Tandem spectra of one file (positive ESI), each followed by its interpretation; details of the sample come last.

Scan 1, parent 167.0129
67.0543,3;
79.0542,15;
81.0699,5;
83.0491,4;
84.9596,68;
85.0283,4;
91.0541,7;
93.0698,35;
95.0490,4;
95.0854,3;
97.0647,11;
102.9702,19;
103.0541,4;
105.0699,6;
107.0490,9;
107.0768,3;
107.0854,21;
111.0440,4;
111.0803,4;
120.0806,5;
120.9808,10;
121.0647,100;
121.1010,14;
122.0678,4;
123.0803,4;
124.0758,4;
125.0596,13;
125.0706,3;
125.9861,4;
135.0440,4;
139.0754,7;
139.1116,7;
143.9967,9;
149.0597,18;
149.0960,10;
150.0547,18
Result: Likely inorganic or metal-containing ion. A better scan would help confirm this. Estimated probability 0.78. tR 3.1 min.

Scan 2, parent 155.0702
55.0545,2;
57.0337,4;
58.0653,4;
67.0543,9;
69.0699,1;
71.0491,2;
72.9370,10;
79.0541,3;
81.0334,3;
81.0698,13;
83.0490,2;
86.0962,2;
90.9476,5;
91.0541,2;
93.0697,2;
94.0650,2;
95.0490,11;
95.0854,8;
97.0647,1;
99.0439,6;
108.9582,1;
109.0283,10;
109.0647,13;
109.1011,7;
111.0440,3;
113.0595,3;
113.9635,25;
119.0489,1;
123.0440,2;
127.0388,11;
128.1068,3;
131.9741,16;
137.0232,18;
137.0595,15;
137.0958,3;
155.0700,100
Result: Best ion formula, uncertain: C8H11O3+. Estimated probability 0.59. tR 3.0 min.
Annotated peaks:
- m/z 155.0700 C8H11O3+ precursor
- m/z 137.0595 C8H9O2+ (loss of H2O)
- m/z 127.0388 C6H7O3+ (loss of C2H4)
- m/z 123.0440 C7H7O2+ (loss of CH4O)
- m/z 119.0489 C8H7O+ (loss of 2 H2O)
- m/z 113.0595 C6H9O2+ (loss of C2H2O)
- m/z 111.0440 C6H7O2+ (loss of C2H4O)
- m/z 109.0647 C7H9O+ (loss of CH2O2)
- m/z 109.0283 C6H5O2+ (loss of C2H6O)
- m/z 99.0439 C5H7O2+ (loss of C3H4O)
- m/z 97.0647 C6H9O+ (loss of C2H2O2)
- m/z 95.0490 C6H7O+ (loss of C2H4O2)
- m/z 93.0697 C7H9+ (loss of CH2O3)
- m/z 91.0541 C7H7+ (loss of CH2O2 + H2O)
- m/z 83.0490 C5H7O+ (loss of C3H4O2)
- m/z 81.0698 C6H9+ (loss of C2H2O3)
- m/z 81.0334 C5H5O+ (loss of C3H6O2)
- m/z 79.0541 C6H7+ (loss of C2H4O3)
- m/z 71.0491 C4H7O+ (loss of C4H4O2)
- m/z 69.0699 C5H9+ (loss of C3H2O3)
- m/z 67.0543 C5H7+ (loss of C3H4O3)
- m/z 57.0337 C3H5O+ (loss of C5H6O2)
- m/z 55.0545 C4H7+ (loss of C4H4O3)

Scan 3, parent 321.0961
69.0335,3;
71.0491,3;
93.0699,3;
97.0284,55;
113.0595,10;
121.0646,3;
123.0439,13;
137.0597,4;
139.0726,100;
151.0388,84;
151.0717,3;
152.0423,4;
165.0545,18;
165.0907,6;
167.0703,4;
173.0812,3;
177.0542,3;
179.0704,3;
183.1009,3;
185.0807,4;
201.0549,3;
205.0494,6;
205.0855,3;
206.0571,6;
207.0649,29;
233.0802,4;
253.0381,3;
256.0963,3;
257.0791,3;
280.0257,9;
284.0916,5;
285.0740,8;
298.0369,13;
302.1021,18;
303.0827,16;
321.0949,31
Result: Best ion formula, uncertain: C16H17O7+. Estimated probability 0.52. tR 3.1 min.
Annotated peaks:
- m/z 321.0949 C16H17O7+ precursor
- m/z 207.0649 C11H11O4+ (loss of C5H6O3)
- m/z 205.0494 C11H9O4+ (loss of C5H8O3)
- m/z 185.0807 C9H13O4+ (loss of C7H4O3)
- m/z 167.0703 C9H11O3+ (loss of C7H6O4)
- m/z 165.0907 C10H13O2+ (loss of C6H4O5)
- m/z 165.0545 C9H9O3+ (loss of C7H8O4)
- m/z 151.0388 C8H7O3+ (loss of C8H10O4)
- m/z 137.0597 C8H9O2+ (loss of C8H8O5)
- m/z 123.0439 C7H7O2+ (loss of C9H10O5)
- m/z 113.0595 C6H9O2+
- m/z 97.0284 C5H5O2+

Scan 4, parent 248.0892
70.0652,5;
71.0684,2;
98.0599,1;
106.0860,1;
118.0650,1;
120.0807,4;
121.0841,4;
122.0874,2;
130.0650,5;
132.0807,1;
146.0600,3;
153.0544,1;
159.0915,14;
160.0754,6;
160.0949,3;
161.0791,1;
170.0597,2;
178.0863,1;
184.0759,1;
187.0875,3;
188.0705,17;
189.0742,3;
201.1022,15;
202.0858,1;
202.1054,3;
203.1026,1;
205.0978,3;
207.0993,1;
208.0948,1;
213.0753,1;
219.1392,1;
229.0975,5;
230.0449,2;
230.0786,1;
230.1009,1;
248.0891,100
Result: Ion formula C11H15NNaO4+; adduct and structure open. Another ion of the same compound would help confirm this. tR 3.1 min.

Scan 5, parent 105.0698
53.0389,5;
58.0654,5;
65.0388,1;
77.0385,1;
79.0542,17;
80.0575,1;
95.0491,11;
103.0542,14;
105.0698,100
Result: Ion formula C8H9+; adduct and structure open. tR 3.0 min.

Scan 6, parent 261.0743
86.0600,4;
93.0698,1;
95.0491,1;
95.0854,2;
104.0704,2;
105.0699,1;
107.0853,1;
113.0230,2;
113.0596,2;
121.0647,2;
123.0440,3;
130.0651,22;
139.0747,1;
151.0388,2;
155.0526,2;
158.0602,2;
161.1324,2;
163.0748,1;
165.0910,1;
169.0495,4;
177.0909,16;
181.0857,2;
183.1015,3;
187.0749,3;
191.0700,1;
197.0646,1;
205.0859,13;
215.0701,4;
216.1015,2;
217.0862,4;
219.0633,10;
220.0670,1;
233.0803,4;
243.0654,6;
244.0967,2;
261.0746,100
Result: Best ion formula, uncertain: C9H14ClN4O3+. Estimated probability 0.51. tR 3.1 min.
Annotated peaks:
- m/z 261.0746 C9H14ClN4O3+ precursor
- m/z 233.0803 C8H14ClN4O2+ (loss of CO)
- m/z 219.0633 C7H12ClN4O2+ (loss of C2H2O)
- m/z 215.0701 C8H12ClN4O+ (loss of CH2O2)
- m/z 191.0700 C6H12ClN4O+ (loss of C3H2O2)
- m/z 187.0749 C7H12ClN4+ (loss of C2H2O3)
- m/z 177.0909 C6H14ClN4+ (loss of C3O3)
- m/z 163.0748 C5H12ClN4+ (loss of C4H2O3)
- m/z 113.0596 C6H9O2+ (loss of C3H5ClN4O)
- m/z 113.0230 C5H5O3+ (loss of C4H9ClN4)
- m/z 104.0704 C4H10NO2+ (loss of C5H4ClN3O)
- m/z 95.0854 C7H11+ (loss of C2H3ClN4O3)
- m/z 95.0491 C6H7O+ (loss of C3H7ClN4O2)
- m/z 93.0698 C7H9+ (loss of C2H5ClN4O3)
- m/z 86.0600 C4H8NO+ (loss of C5H6ClN3O2)

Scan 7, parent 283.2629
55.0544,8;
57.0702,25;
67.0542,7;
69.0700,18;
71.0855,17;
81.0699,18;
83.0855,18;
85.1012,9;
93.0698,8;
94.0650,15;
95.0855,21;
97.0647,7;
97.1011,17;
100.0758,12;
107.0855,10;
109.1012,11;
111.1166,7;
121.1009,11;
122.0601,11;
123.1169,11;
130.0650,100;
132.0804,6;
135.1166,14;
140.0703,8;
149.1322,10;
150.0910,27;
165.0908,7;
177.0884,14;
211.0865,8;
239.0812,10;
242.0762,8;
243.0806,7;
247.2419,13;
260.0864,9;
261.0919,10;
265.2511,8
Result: Ion formula C18H35O2+; adduct and structure open. Estimated probability 1.00. tR 3.0 min.
Annotated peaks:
- m/z 247.2419 C18H31+ (loss of 2 H2O)
- m/z 149.1322 C11H17+ (loss of C7H18O2)
- m/z 135.1166 C10H15+ (loss of C8H20O2)
- m/z 123.1169 C9H15+ (loss of C9H20O2)
- m/z 121.1009 C9H13+ (loss of C9H22O2)
- m/z 111.1166 C8H15+ (loss of C10H20O2)
- m/z 109.1012 C8H13+ (loss of C10H22O2)
- m/z 107.0855 C8H11+ (loss of C10H24O2)
- m/z 97.1011 C7H13+ (loss of C11H22O2)
- m/z 97.0647 C6H9O+ (loss of C12H26O)
- m/z 95.0855 C7H11+ (loss of C11H24O2)
- m/z 93.0698 C7H9+ (loss of C11H26O2)
- m/z 85.1012 C6H13+ (loss of C12H22O2)
- m/z 83.0855 C6H11+
- m/z 81.0699 C6H9+
- m/z 71.0855 C5H11+
- m/z 69.0700 C5H9+
- m/z 67.0542 C5H7+
- m/z 57.0702 C4H9+
- m/z 55.0544 C4H7+

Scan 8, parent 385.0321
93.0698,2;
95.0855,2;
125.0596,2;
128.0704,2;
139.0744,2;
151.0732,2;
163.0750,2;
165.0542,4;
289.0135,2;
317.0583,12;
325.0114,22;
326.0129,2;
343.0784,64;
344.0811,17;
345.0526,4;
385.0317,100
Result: Best ion formula, uncertain: C14H16Cl2N2NaO5+. Another ion of the same compound would help confirm this. tR 3.1 min.

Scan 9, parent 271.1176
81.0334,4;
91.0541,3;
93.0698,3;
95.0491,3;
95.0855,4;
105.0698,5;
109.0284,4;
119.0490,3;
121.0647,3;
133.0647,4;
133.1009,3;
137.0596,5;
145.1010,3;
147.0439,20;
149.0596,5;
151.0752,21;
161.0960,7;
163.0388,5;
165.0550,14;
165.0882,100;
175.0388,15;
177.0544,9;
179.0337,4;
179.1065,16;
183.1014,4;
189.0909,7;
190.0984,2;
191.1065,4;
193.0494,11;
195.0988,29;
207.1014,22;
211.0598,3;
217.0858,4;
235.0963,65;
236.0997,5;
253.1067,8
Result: C13H19O6+; most likely C13H18O6 as [M+H]+. No structure assigned. Estimated probability 0.98. tR 3.1 min.
Annotated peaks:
- m/z 253.1067 C13H17O5+ (loss of H2O)
- m/z 235.0963 C13H15O4+ (loss of 2 H2O)
- m/z 207.1014 C12H15O3+ (loss of CH2O2 + H2O)
- m/z 193.0494 C10H9O4+ (loss of C3H10O2)
- m/z 191.1065 C12H15O2+ (loss of CH4O4)
- m/z 189.0909 C12H13O2+ (loss of CH6O4)
- m/z 179.1065 C11H15O2+ (loss of C2H4O4)
- m/z 177.0544 C10H9O3+ (loss of C3H10O3)
- m/z 175.0388 C10H7O3+ (loss of C3H12O3)
- m/z 165.0550 C9H9O3+ (loss of C4H10O3)
- m/z 161.0960 C11H13O+ (loss of C2H6O5)
- m/z 151.0752 C9H11O2+ (loss of C4H8O4)
- m/z 149.0596 C9H9O2+ (loss of C4H10O4)
- m/z 147.0439 C9H7O2+ (loss of C4H12O4)
- m/z 137.0596 C8H9O2+ (loss of C5H10O4)
- m/z 109.0284 C6H5O2+ (loss of C7H14O4)
- m/z 105.0698 C8H9+ (loss of C5H10O6)
- m/z 81.0334 C5H5O+ (loss of C8H14O5)

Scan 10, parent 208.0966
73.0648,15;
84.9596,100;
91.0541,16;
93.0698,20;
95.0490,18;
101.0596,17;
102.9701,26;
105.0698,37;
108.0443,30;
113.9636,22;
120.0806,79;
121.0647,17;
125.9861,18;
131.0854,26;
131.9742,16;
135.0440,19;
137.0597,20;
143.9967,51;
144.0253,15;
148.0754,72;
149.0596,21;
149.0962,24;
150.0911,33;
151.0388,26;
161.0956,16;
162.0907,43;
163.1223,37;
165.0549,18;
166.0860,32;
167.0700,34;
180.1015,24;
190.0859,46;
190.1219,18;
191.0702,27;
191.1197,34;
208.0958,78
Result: Ion formula C11H14NO3+; adduct and structure open. Estimated probability 0.99. tR 3.1 min.
Annotated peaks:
- m/z 208.0958 C11H14NO3+ precursor
- m/z 191.0702 C11H11O3+ (loss of NH3)
- m/z 190.0859 C11H12NO2+ (loss of H2O)
- m/z 180.1015 C10H14NO2+ (loss of CO)
- m/z 167.0700 C9H11O3+ (loss of C2H3N)
- m/z 166.0860 C9H12NO2+ (loss of C2H2O)
- m/z 165.0549 C9H9O3+ (loss of C2H5N)
- m/z 162.0907 C10H12NO+ (loss of CH2O2)
- m/z 151.0388 C8H7O3+ (loss of C3H7N)
- m/z 150.0911 C9H12NO+ (loss of C2H2O2)
- m/z 149.0962 C10H13O+ (loss of CHNO2)
- m/z 149.0596 C9H9O2+ (loss of C2H5NO)
- m/z 148.0754 C9H10NO+ (loss of C2H4O2)
- m/z 137.0597 C8H9O2+ (loss of C3H5NO)
- m/z 135.0440 C8H7O2+ (loss of C3H7NO)
- m/z 131.0854 C10H11+ (loss of CH3NO3)
- m/z 121.0647 C8H9O+ (loss of C3H5NO2)
- m/z 120.0806 C8H10N+ (loss of C3H4O3)
- m/z 108.0443 C6H6NO+ (loss of C5H8O2)
- m/z 105.0698 C8H9+ (loss of C3H5NO3)
- m/z 101.0596 C5H9O2+ (loss of C6H5NO)
- m/z 95.0490 C6H7O+ (loss of C5H7NO2)
- m/z 93.0698 C7H9+ (loss of C4H5NO3)
- m/z 91.0541 C7H7+ (loss of C4H7NO3)
- m/z 73.0648 C4H9O+ (loss of C7H5NO2)

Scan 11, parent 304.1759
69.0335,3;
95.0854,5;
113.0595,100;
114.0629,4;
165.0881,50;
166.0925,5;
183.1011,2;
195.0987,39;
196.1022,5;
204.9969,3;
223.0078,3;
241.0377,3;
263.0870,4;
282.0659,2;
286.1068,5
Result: Likely C=C(C)C(=O)OCCOCCOCCOC(=O)C(=C)C (C14H22O6, [M+NH4]+). Estimated probability 0.73. tR 3.0 min.
Structure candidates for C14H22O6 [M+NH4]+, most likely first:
- C=C(C)C(=O)OCCOCCOCCOC(=O)C(=C)C 0.73
- something else 0.27
Annotated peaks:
- m/z 113.0595 C6H9O2+ from *CCOC(=O)C(=C)C
- m/z 95.0854 C7H11+

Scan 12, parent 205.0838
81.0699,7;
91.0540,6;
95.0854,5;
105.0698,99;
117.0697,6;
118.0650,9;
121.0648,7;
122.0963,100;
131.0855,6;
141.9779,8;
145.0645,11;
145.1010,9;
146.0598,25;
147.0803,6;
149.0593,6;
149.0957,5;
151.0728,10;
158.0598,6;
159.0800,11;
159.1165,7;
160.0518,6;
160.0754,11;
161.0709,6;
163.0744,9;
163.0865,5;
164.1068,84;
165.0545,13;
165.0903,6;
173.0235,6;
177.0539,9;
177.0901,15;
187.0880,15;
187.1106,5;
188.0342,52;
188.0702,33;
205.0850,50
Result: Best ion formula, uncertain: C10H14NaO3+. A better scan would help confirm this. Much of the strong signal is not assigned to this ion. tR 3.1 min.

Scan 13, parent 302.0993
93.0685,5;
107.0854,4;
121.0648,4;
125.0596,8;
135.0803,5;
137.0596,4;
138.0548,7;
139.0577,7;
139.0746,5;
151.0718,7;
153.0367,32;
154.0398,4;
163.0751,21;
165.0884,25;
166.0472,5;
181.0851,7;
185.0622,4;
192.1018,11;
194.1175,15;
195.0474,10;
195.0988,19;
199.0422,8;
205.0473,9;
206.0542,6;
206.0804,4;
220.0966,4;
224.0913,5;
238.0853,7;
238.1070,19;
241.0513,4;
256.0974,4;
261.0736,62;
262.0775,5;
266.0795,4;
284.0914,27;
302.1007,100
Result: C14H17NNaO5+; most likely C14H17NO5 as [M+Na]+. No structure assigned. Estimated probability 0.78. tR 3.1 min.
Annotated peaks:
- m/z 302.1007 C14H17NNaO5+ precursor
- m/z 261.0736 C12H14NaO5+ (loss of C2H3N)
- m/z 238.1070 C12H16NO4+ (loss of C2HNaO)
- m/z 224.0913 C11H14NO4+ (loss of C3H3NaO)
- m/z 220.0966 C12H14NO3+ (loss of C2H3NaO2)
- m/z 206.0804 C11H12NO3+ (loss of C3H5NaO2)
- m/z 205.0473 C9H10NaO4+ (loss of C5H7NO)
- m/z 194.1175 C11H16NO2+ (loss of C3HNaO3)
- m/z 192.1018 C11H14NO2+ (loss of C3H3NaO3)
- m/z 181.0851 C10H13O3+ (loss of C4H4NNaO2)
- m/z 166.0472 C6H9NNaO3+ (loss of C8H8O2)
- m/z 165.0884 C8H14NaO2+ (loss of C6H3NO3)
- m/z 163.0751 C10H11O2+ (loss of C4H6NNaO3)
- m/z 139.0746 C8H11O2+ (loss of C6H6NNaO3)
- m/z 138.0548 C7H8NO2+ (loss of C7H9NaO3)
- m/z 137.0596 C8H9O2+ (loss of C6H8NNaO3)
- m/z 135.0803 C9H11O+ (loss of C5H6NNaO4)
- m/z 125.0596 C7H9O2+ (loss of C7H8NNaO3)
- m/z 121.0648 C8H9O+ (loss of C6H8NNaO4)
- m/z 107.0854 C8H11+ (loss of C6H6NNaO5)

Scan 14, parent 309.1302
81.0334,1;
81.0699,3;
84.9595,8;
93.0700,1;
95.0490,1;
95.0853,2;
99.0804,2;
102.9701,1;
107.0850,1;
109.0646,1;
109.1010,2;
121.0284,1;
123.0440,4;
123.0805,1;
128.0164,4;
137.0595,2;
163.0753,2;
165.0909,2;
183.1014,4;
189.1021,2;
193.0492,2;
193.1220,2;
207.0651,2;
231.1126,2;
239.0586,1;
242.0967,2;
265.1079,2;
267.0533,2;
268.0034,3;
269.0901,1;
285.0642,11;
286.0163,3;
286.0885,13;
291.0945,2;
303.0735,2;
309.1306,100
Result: Best ion formula, uncertain: C14H22NaO6+. Another ion of the same compound would help confirm this. tR 3.0 min.

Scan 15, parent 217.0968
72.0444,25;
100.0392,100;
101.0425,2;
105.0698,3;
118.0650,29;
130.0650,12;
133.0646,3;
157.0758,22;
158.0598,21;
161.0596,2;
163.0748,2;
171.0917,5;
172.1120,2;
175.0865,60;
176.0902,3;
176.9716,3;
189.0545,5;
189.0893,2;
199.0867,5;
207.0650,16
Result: Tentatively N-Acetyl-beta-oxotryptamine, CC(=O)NCC(=O)c1c[nH]c2ccccc12 (C12H12N2O2, [M+H]+). Class: Indoles and derivatives. Estimated probability 0.70. tR 3.0 min.
Structure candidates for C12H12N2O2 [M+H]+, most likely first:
- N-Acetyl-beta-oxotryptamine, CC(=O)NCC(=O)c1c[nH]c2ccccc12 0.70
- N-[(1S)-1-(1H-indol-3-yl)-2-oxoethyl]acetamide, CC(=O)NC(C=O)c1c[nH]c2ccccc12 0.04
- something else 0.26
Annotated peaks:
- m/z 199.0867 C12H11N2O+ (loss of H2O)
- m/z 175.0865 C10H11N2O+ (loss of C2H2O)
- m/z 171.0917 C11H11N2+ (loss of CH2O2)
- m/z 158.0598 C10H8NO+ (loss of C2H5NO)
- m/z 157.0758 C10H9N2+ (loss of C2H4O2)
- m/z 130.0650 C9H8N+ (loss of C3H5NO2)
- m/z 118.0650 C8H8N+ (loss of C4H5NO2)
- m/z 100.0392 C4H6NO2+ (loss of C8H7N)
- m/z 72.0444 C3H6NO+ (loss of C9H7NO)

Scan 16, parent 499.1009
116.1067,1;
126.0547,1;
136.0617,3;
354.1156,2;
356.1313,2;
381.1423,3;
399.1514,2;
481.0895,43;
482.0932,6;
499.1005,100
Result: Precursor loses H2O to 481.0895. Fragments with one fitting formula: 136.0617 C5H6N5+. No confident formula. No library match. tR 3.1 min.

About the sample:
Organism or sample type: Alternaria
Instrument: Q Exactive
Preparation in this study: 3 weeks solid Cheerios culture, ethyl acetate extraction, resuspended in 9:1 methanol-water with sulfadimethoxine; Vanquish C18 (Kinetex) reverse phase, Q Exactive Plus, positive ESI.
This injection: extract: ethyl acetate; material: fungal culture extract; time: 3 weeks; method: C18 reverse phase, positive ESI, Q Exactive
Title: Chemical and Genetic Fungal Diversity
Repository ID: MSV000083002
